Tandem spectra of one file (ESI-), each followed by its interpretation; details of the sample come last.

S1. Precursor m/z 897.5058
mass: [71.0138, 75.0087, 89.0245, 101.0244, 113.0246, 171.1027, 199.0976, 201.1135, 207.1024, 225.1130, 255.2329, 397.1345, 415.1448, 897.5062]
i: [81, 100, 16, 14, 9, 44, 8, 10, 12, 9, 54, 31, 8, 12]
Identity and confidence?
C43H77O19-; most likely C43H78O19 as [M-H]-. No structure assigned. Collision energy 27.5.
Peak assignments: 897.5062: C43H77O19- (precursor); 397.1345: C15H25O12-; 255.2329: C16H31O2-; 225.1130: C12H17O4-; 207.1024: C12H15O3-; 201.1135: C10H17O4-; 199.0976: C10H15O4-; 171.1027: C9H15O3-; 113.0246: C5H5O3-; 101.0244: C4H5O3-; 89.0245: C3H5O3-; 75.0087: C2H3O3-; 71.0138: C3H3O2-

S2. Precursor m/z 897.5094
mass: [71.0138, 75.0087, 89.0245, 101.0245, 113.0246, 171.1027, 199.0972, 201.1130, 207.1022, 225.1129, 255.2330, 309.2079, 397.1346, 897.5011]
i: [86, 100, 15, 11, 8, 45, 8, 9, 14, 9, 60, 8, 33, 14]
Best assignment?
C43H77O19-; most likely C43H78O19 as [M-H]-. No structure assigned. Collision energy 27.5.
Peak assignments: 897.5011: C43H77O19- (precursor); 397.1346: C15H25O12-; 309.2079: C18H29O4-; 255.2330: C16H31O2-; 225.1129: C12H17O4-; 207.1022: C12H15O3-; 201.1130: C10H17O4-; 199.0972: C10H15O4-; 171.1027: C9H15O3-; 113.0246: C5H5O3-; 101.0245: C4H5O3-; 89.0245: C3H5O3-; 75.0087: C2H3O3-; 71.0138: C3H3O2-

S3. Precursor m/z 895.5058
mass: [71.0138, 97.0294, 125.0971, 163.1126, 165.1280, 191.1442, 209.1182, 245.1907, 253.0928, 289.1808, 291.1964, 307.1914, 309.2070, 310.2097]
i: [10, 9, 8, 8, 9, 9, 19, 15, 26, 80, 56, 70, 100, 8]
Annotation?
Low-mass fragments fit 163.1126 C11H15O-, 125.0971 C8H13O-, 97.0294 C5H5O2-, 71.0138 C3H3O2-. No confident formula. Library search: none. Collision energy 27.5.

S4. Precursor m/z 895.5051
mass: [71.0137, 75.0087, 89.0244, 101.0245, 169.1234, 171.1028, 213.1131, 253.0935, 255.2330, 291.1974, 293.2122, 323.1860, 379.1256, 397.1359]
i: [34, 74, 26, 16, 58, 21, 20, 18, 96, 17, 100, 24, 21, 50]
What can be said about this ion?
Low-mass fragments fit 171.1028 C9H15O3-, 169.1234 C10H17O2-, 101.0245 C4H5O3-, 89.0244 C3H5O3-, 75.0087 C2H3O3-, 71.0137 C3H3O2-. Possible markers: 89.0244 (lactate). No confident formula. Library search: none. Collision energy 27.5.

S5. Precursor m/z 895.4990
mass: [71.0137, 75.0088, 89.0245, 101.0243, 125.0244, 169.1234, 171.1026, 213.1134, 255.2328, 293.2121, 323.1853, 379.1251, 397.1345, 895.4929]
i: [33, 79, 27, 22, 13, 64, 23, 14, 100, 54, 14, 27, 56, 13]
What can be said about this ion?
Low-mass fragments fit 171.1026 C9H15O3-, 169.1234 C10H17O2-, 125.0244 C6H5O3-, 101.0243 C4H5O3-, 89.0245 C3H5O3-, 75.0088 C2H3O3-, 71.0137 C3H3O2-. Possible markers: 89.0245 (lactate). No confident formula. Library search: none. Collision energy 27.5.

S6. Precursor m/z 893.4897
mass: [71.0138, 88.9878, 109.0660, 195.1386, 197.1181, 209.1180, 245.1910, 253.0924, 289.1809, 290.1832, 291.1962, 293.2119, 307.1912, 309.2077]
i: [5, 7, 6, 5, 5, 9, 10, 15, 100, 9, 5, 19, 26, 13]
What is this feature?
Low-mass fragments fit 109.0660 C7H9O-, 71.0138 C3H3O2-. No confident formula. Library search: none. Collision energy 27.5.

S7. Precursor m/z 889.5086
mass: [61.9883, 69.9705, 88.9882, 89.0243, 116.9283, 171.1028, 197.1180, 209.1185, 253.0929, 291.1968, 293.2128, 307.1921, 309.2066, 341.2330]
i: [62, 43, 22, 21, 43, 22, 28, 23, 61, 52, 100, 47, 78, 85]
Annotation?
Low-mass fragments fit 171.1028 C9H15O3-, 89.0243 C3H5O3-. Possible markers: 89.0243 (lactate). No confident formula. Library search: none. Collision energy 27.5.

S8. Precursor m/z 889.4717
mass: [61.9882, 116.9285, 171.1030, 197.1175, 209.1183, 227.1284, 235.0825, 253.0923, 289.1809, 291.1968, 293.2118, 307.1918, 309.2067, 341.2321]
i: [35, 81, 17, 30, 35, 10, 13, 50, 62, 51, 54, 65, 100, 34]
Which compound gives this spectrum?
Low-mass fragments fit 171.1030 C9H15O3-. No confident formula. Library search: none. Collision energy 27.5.

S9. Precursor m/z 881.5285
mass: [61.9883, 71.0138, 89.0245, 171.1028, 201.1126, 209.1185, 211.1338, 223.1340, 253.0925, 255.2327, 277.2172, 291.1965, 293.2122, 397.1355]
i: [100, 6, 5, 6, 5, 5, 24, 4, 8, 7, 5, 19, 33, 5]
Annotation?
Low-mass fragments fit 171.1028 C9H15O3-, 71.0138 C3H3O2-. No confident formula. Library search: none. Collision energy 27.5.

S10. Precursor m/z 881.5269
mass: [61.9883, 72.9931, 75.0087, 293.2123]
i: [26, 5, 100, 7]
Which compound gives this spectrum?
Ion formula probably C47H77O15-. Collision energy 27.5.
Peak assignments: 293.2123: C18H29O3-; 75.0087: C2H3O3-; 72.9931: C2HO3-

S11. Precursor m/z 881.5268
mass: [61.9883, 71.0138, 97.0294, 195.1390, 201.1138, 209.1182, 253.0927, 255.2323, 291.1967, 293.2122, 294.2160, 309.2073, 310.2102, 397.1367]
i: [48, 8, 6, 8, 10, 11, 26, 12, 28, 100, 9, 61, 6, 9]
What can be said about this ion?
Low-mass fragments fit 97.0294 C5H5O2-, 71.0138 C3H3O2-. No confident formula. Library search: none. Collision energy 27.5.

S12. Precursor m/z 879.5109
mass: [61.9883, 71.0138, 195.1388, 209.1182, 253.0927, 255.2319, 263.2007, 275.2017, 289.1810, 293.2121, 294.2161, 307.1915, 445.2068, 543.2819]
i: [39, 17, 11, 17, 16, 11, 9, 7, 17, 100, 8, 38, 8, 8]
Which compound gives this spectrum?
Low-mass fragments fit 71.0138 C3H3O2-. No confident formula. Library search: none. Collision energy 27.5.

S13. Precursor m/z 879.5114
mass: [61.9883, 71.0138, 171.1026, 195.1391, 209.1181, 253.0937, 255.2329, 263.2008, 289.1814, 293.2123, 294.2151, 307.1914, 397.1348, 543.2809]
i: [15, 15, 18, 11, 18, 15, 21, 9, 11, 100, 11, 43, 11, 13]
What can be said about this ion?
Low-mass fragments fit 171.1026 C9H15O3-, 71.0138 C3H3O2-. No confident formula. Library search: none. Collision energy 27.5.

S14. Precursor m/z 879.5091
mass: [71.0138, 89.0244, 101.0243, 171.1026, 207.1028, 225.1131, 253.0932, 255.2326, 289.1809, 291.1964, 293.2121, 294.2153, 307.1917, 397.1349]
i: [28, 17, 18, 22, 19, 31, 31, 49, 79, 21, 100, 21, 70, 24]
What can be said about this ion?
Low-mass fragments fit 171.1026 C9H15O3-, 101.0243 C4H5O3-, 89.0244 C3H5O3-, 71.0138 C3H3O2-. Possible markers: 89.0244 (lactate). No confident formula. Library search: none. Collision energy 27.5.

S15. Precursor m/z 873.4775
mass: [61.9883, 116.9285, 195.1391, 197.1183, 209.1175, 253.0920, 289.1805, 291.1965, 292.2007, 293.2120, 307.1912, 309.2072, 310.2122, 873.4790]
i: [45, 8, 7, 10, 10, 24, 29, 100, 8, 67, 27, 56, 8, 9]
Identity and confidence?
No confident formula. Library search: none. Collision energy 27.5.

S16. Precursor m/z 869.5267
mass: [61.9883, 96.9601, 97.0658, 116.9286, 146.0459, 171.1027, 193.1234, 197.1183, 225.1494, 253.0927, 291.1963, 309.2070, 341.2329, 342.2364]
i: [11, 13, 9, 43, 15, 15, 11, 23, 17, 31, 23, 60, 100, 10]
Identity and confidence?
Low-mass fragments fit 171.1027 C9H15O3-, 146.0459 C5H8NO4-, 97.0658 C6H9O-. No confident formula. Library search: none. Collision energy 27.5.

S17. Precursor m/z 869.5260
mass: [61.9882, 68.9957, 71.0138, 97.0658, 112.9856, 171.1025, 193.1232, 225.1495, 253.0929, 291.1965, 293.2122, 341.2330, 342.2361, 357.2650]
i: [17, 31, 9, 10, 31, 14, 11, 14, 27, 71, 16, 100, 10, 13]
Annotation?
Low-mass fragments fit 171.1025 C9H15O3-, 97.0658 C6H9O-, 71.0138 C3H3O2-. No confident formula. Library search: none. Collision energy 27.5.

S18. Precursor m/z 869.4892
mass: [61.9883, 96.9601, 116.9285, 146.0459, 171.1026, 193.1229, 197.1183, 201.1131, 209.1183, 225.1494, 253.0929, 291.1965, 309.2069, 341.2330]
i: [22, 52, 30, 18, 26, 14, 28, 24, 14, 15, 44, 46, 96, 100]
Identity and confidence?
Low-mass fragments fit 171.1026 C9H15O3-, 146.0459 C5H8NO4-. No confident formula. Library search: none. Collision energy 27.5.

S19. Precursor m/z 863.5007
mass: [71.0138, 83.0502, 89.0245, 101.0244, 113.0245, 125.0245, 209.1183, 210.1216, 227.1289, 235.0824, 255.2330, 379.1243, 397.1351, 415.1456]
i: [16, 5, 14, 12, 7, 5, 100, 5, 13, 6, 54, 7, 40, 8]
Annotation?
Ion formula probably C43H75O17-. Collision energy 27.5.
Peak assignments: 415.1456: C15H27O13-; 397.1351: C15H25O12-; 379.1243: C15H23O11-; 255.2330: C16H31O2-; 235.0824: C9H15O7-; 227.1289: C12H19O4-; 209.1183: C12H17O3-; 125.0245: C6H5O3-; 113.0245: C5H5O3-; 101.0244: C4H5O3-; 89.0245: C3H5O3-; 83.0502: C5H7O-; 71.0138: C3H3O2-

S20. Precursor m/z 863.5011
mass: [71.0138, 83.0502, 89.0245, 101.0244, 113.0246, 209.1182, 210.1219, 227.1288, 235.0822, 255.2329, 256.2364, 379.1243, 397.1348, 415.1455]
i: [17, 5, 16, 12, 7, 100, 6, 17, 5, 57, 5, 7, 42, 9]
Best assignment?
Ion formula probably C43H75O17-. Collision energy 27.5.
Peak assignments: 415.1455: C15H27O13-; 397.1348: C15H25O12-; 379.1243: C15H23O11-; 255.2329: C16H31O2-; 235.0822: C9H15O7-; 227.1288: C12H19O4-; 209.1182: C12H17O3-; 113.0246: C5H5O3-; 101.0244: C4H5O3-; 89.0245: C3H5O3-; 83.0502: C5H7O-; 71.0138: C3H3O2-

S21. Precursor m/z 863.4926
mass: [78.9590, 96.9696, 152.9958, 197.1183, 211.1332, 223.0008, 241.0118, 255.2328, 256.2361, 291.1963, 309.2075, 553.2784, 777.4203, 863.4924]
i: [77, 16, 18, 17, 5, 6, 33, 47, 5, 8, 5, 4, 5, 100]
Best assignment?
Tentatively the lipid PI 34:3;O2 (C43H77O15P, [M-H]-). Collision energy 27.5.
Peak assignments: 863.4924: C43H76O15P- (precursor); 777.4203: C38H66O14P- loss of C5H10O; 553.2784: C25H46O11P-; 309.2075: C18H29O4-; 291.1963: C18H27O3-; 255.2328: C16H31O2-; 241.0118: C6H10O8P-; 223.0008: C6H8O7P-; 197.1183: C11H17O3-; 152.9958: C3H6O5P-; 96.9696: H2O4P-; 78.9590: O3P-

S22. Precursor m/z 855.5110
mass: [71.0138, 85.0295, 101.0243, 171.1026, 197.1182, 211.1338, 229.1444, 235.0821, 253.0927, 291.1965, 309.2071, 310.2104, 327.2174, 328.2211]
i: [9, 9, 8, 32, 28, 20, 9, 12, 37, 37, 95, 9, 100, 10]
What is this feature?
Low-mass fragments fit 171.1026 C9H15O3-, 101.0243 C4H5O3-, 85.0295 C4H5O2-, 71.0138 C3H3O2-. No confident formula. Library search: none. Collision energy 27.5.

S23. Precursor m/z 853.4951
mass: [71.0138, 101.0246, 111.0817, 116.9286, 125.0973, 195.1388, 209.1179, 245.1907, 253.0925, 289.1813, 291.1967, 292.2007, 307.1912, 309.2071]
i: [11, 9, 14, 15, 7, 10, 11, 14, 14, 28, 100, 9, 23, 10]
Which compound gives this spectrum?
Low-mass fragments fit 125.0973 C8H13O-, 111.0817 C7H11O-, 101.0246 C4H5O3-, 71.0138 C3H3O2-. No confident formula. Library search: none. Collision energy 27.5.

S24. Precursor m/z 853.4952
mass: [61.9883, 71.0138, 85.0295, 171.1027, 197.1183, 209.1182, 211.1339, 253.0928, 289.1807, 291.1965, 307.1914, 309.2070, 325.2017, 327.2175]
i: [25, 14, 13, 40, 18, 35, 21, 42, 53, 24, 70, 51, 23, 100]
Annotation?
Low-mass fragments fit 171.1027 C9H15O3-, 85.0295 C4H5O2-, 71.0138 C3H3O2-. No confident formula. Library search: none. Collision energy 27.5.

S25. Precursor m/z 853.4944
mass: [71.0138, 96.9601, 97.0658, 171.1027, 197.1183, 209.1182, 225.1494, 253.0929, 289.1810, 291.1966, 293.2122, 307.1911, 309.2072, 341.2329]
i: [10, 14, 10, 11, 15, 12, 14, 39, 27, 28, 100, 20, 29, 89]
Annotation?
Low-mass fragments fit 171.1027 C9H15O3-, 97.0658 C6H9O-, 71.0138 C3H3O2-. No confident formula. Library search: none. Collision energy 27.5.

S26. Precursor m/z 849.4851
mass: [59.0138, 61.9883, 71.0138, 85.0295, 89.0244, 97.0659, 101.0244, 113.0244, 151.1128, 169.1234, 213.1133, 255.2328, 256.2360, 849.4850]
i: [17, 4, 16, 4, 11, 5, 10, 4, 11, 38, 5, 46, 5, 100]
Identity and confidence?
C42H73O17-; most likely C42H74O17 as [M-H]-. No structure assigned. Collision energy 27.5.
Peak assignments: 849.4850: C42H73O17- (precursor); 255.2328: C16H31O2-; 213.1133: C11H17O4-; 169.1234: C10H17O2-; 151.1128: C10H15O-; 113.0244: C5H5O3-; 101.0244: C4H5O3-; 97.0659: C6H9O-; 89.0244: C3H5O3-; 85.0295: C4H5O2-; 71.0138: C3H3O2-; 59.0138: C2H3O2-

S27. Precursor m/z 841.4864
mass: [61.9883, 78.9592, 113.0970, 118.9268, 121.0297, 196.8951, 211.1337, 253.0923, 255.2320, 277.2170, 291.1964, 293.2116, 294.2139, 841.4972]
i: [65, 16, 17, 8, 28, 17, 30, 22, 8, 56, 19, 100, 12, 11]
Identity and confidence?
Ion formula probably C44H74O13P-. Collision energy 27.5.

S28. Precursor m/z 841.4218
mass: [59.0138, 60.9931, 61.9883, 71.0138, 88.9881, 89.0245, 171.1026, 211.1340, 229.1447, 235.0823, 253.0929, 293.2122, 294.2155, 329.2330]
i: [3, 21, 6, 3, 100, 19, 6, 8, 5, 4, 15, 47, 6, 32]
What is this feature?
Low-mass fragments fit 171.1026 C9H15O3-, 89.0245 C3H5O3-. Possible markers: 89.0245 (lactate). No confident formula. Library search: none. Collision energy 27.5.

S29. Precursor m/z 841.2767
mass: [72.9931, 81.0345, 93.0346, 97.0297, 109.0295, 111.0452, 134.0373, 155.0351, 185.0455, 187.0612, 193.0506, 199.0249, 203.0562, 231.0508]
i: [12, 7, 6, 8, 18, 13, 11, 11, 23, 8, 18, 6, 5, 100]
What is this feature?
Low-mass fragments fit 155.0351 C7H7O4-, 111.0452 C6H7O2-, 109.0295 C6H5O2-, 97.0297 C5H5O2-, 93.0346 C6H5O-, 81.0345 C5H5O-, 72.9931 C2HO3-. No confident formula. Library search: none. Collision energy 27.5.

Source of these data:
Organism listed for the study: Saraca dives
Acquired on: Q Exactive
Data set: Reference metabolome of Saraca dives, several tissues, redundant spectra removed
